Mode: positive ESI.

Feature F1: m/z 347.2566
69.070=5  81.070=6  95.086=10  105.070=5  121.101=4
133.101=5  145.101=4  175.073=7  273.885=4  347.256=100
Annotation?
Best ion formula, uncertain: C20H36NaO3+. Another ion of the same compound would help confirm this. Estimated probability 0.68. Retention time: 5.4 min.
Fragment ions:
  347.256 = C20H36NaO3+ precursor
  175.073 = C9H12NaO2+
  145.101 = C11H13+
  133.101 = C10H13+
  105.070 = C8H9+
  95.086 = C7H11+
  81.070 = C6H9+
  69.070 = C5H9+

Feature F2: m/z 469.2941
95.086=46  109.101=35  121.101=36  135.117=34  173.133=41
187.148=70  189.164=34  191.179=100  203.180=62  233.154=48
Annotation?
Ranked ion formulas (unconfirmed): C29H41O5+, score 0.30. Small ions: 173.133 C13H17+, 109.101 C8H13+, 95.086 C7H11+. Retention time: 5.4 min.

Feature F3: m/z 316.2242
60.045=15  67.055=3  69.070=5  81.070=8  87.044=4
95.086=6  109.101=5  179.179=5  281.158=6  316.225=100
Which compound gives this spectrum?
Small ions: 109.101 C8H13+, 95.086 C7H11+, 87.044 C4H7O2+, 81.070 C6H9+, 69.070 C5H9+, 67.055 C5H7+. Retention time: 5.5 min.

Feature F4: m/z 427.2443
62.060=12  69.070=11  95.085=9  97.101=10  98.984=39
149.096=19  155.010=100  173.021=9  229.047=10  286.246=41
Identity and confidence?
Small ions: 149.096 C10H13O+, 97.101 C7H13+, 95.085 C7H11+, 69.070 C5H9+, 62.060 C2H8NO+. Retention time: 5.6 min.

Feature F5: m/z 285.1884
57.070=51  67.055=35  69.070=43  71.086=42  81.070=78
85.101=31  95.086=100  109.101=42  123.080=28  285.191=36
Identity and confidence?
Small ions: 123.080 C8H11O+, 109.101 C8H13+, 95.086 C7H11+, 85.101 C6H13+, 81.070 C6H9+, 71.086 C5H11+, 69.070 C5H9+, 67.055 C5H7+. Retention time: 5.6 min.

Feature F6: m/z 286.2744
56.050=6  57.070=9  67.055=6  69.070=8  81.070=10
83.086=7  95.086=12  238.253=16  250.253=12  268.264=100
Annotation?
Likely formula C17H35NO2 ([M+H]+, ion C17H36NO2+). Class: Organooxygen compounds. Estimated probability 0.96. Retention time: 5.6 min.
Fragment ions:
  268.264 = C17H34NO+ loss of H2O
  250.253 = C17H32N+ loss of 2 H2O
  238.253 = C16H32N+ loss of CH4O2
  95.086 = C7H11+
  83.086 = C6H11+
  81.070 = C6H9+
  69.070 = C5H9+
  67.055 = C5H7+
  57.070 = C4H9+
  56.050 = C3H6N+

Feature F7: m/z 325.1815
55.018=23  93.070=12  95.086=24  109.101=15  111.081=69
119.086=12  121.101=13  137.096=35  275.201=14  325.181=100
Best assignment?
Small ions: 137.096 C9H13O+, 119.086 C9H11+, 111.081 C7H11O+, 109.101 C8H13+, 95.086 C7H11+, 93.070 C7H9+. Retention time: 5.6 min.

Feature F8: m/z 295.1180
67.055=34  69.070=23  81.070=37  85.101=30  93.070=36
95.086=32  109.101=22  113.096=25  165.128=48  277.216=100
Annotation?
Ion formula C15H19O6+; adduct and structure open. Estimated probability 0.95. Retention time: 5.6 min.
Fragment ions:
  165.128 = C11H17O+
  113.096 = C7H13O+
  109.101 = C8H13+
  95.086 = C7H11+
  93.070 = C7H9+
  85.101 = C6H13+
  81.070 = C6H9+
  69.070 = C5H9+
  67.055 = C5H7+

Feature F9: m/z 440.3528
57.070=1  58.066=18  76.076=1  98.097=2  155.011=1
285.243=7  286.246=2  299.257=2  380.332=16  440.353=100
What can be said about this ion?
Best ion formula, uncertain: C29H46NO2+. Another ion of the same compound would help confirm this. Estimated probability 0.87. Retention time: 5.7 min.
Fragment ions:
  440.353 = C29H46NO2+ precursor
  380.332 = C27H42N+ loss of C2H4O2
  98.097 = C6H12N+
  76.076 = C3H10NO+
  58.066 = C3H8N+
  57.070 = C4H9+

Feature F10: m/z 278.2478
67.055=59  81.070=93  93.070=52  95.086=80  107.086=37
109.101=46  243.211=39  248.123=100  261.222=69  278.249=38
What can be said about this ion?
Ion formula C18H32NO+; adduct and structure open. Estimated probability 0.94. Retention time: 5.7 min.
Fragment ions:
  278.249 = C18H32NO+ precursor
  261.222 = C18H29O+ loss of NH3
  243.211 = C18H27+ loss of H2O + NH3
  109.101 = C8H13+
  107.086 = C8H11+
  95.086 = C7H11+
  93.070 = C7H9+
  81.070 = C6H9+
  67.055 = C5H7+

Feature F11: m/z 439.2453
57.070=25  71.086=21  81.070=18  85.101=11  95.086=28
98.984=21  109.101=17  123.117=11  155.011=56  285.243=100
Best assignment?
Tentatively the lipid LPG 14:0 (C20H41O9P, [M+H-H2O]+). Estimated probability 0.66. Retention time: 5.7 min.
Fragment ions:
  285.243 = C17H33O3+
  155.011 = C3H8O5P+
  123.117 = C9H15+
  109.101 = C8H13+
  98.984 = H4O4P+
  95.086 = C7H11+
  85.101 = C6H13+
  81.070 = C6H9+
  71.086 = C5H11+
  57.070 = C4H9+

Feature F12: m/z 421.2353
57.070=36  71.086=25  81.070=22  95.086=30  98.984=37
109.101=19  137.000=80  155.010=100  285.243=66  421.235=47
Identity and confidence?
Probably LPG 14:0, C20H41O9P, as [M+H-2H2O]+. Estimated probability 0.73. Retention time: 5.7 min.
Fragment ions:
  421.235 = C20H38O7P+ precursor
  285.243 = C17H33O3+
  155.010 = C3H8O5P+
  137.000 = C3H6O4P+
  109.101 = C8H13+
  98.984 = H4O4P+
  95.086 = C7H11+
  81.070 = C6H9+
  71.086 = C5H11+
  57.070 = C4H9+

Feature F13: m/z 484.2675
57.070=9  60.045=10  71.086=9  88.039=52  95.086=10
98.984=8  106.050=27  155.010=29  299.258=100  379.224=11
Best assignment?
Tentatively the lipid LPS 15:0 (C21H42NO9P, [M+H]+). Estimated probability 0.60. Retention time: 5.7 min.
Fragment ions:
  379.224 = C18H36O6P+
  299.258 = C18H35O3+
  155.010 = C3H8O5P+
  106.050 = C3H8NO3+
  98.984 = H4O4P+
  95.086 = C7H11+
  88.039 = C3H6NO2+
  71.086 = C5H11+
  60.045 = C2H6NO+
  57.070 = C4H9+

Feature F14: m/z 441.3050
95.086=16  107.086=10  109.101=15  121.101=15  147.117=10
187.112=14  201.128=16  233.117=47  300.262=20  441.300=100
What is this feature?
Small ions: 147.117 C11H15+, 109.101 C8H13+, 107.086 C8H11+, 95.086 C7H11+. Retention time: 5.7 min.

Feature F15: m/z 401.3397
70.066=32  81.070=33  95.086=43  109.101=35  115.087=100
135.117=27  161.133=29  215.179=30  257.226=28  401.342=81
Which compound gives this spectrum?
Small ions: 161.133 C12H17+, 115.087 C5H11N2O+, 109.101 C8H13+, 95.086 C7H11+, 81.070 C6H9+, 70.066 C4H8N+. Retention time: 5.8 min.

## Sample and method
Source given for the study: environmental samples
Mass spectrometer: Q Exactive
Method: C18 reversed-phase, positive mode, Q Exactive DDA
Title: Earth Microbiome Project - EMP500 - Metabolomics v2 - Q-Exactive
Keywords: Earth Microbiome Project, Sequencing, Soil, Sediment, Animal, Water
